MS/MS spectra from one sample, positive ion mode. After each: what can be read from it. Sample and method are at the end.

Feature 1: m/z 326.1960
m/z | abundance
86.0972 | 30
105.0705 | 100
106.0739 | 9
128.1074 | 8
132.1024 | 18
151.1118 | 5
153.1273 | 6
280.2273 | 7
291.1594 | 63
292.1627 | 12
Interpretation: Ion formula probably C17H28NO5+. Observed at 594 s.
Fragment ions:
- 291.1594 = C17H23O4+
- 153.1273 = C10H17O+
- 151.1118 = C10H15O+
- 105.0705 = C8H9+

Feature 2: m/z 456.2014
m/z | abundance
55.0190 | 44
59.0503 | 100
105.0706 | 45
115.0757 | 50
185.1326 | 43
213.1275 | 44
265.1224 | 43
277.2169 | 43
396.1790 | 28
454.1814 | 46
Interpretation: Ion formula probably C25H30NO7+. Observed at 595 s.
Fragment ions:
- 265.1224 = C18H17O2+
- 213.1275 = C15H17O+
- 185.1326 = C14H17+
- 115.0757 = C6H11O2+
- 105.0706 = C8H9+
- 59.0503 = C3H7O+

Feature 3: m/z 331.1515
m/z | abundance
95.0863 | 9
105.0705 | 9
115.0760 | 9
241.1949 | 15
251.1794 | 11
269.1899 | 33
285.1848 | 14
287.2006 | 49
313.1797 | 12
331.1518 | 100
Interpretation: Ion formula probably C17H24NaO5+. Some main peaks are unassigned, so the spectrum may be mixed. Observed at 596 s.

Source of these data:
Species: Fusarium fujikuroi
Acquired on: Q Exactive
This injection: medium: low-nitrogen ICI medium (6 mM NH4NO3); treatment: conditioned medium of R. solanacearum GMI1000 (ralsolamycin producer); material: culture extract
Project: Fusarium
